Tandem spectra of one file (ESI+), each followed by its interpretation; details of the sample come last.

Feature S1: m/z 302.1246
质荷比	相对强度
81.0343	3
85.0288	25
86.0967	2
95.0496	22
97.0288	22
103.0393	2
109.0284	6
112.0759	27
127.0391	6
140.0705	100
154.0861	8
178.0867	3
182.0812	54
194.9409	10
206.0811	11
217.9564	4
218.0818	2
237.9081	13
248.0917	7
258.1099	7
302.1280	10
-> Ion C13H20NO7+, likely [M+H]+ of C13H19NO7; structure open. Retention time: 2.5 min.
Fragment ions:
  85.0288 C4H5O2+
  95.0496 C6H7O+
  97.0288 C5H5O2+
  109.0284 C6H5O2+
  112.0759 C6H10NO+
  127.0391 C6H7O3+
  140.0705 C7H10NO2+
  154.0861 C8H12NO2+
  182.0812 C9H12NO3+
  206.0811 C11H12NO3+
  248.0917 C13H14NO4+
Ranked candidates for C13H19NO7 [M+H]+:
  CCC1=C(C)C(=O)N(C2OC(CO)C(O)C(O)C2O)C1=O (39%)
  not listed (61%)

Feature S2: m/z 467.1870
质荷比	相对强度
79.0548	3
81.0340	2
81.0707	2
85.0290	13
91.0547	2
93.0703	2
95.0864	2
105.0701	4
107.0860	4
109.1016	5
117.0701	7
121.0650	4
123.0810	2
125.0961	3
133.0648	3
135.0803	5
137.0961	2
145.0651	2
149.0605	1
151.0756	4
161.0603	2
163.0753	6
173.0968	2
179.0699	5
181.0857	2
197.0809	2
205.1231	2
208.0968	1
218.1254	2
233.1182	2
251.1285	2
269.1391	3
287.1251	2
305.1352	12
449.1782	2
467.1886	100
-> Ion C21H32NaO10+, likely [M+Na]+ of C21H32O10; structure open. Another ion of the same compound would help confirm this. Retention time: 2.5 min.
Fragment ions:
  79.0548 C6H7+
  81.0340 C5H5O+
  81.0707 C6H9+
  85.0290 C4H5O2+
  91.0547 C7H7+
  93.0703 C7H9+
  95.0864 C7H11+
  105.0701 C8H9+
  107.0860 C8H11+
  109.1016 C8H13+
  117.0701 C9H9+
  121.0650 C8H9O+
  123.0810 C8H11O+
  125.0961 C8H13O+
  133.0648 C9H9O+
  135.0803 C9H11O+
  137.0961 C9H13O+
  145.0651 C10H9O+
  149.0605 C9H9O2+
  151.0756 C9H11O2+
  161.0603 C10H9O2+
  163.0753 C10H11O2+
  173.0968 C12H13O+
  179.0699 C10H11O3+
  181.0857 C10H13O3+
  197.0809 C10H13O4+
  205.1231 C13H17O2+
  233.1182 C14H17O3+
  251.1285 C14H19O4+
  269.1391 C14H21O5+
  287.1251 C15H20NaO4+
  449.1782 C21H30NaO9+
  467.1886 precursor

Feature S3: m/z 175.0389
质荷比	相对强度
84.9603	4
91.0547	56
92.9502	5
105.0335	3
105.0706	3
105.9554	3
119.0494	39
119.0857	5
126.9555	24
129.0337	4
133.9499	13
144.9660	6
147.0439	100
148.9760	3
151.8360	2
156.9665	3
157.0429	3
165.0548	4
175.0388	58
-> Ion formula C10H7O3+; adduct and structure open. This scan alone may not settle the call. Retention time: 2.5 min.
Fragment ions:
  91.0547 C7H7+
  119.0494 C8H7O+
  129.0337 C9H5O+
  147.0439 C9H7O2+
  175.0388 precursor

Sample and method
Source: Stachytarpheta cayennensis
Instrument: Q Exactive
Method: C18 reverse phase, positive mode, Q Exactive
Extract: methanol-water (4:1)
Latitude and longitude as deposited: 21.63 N, 158.05 W
Material: plant
Project: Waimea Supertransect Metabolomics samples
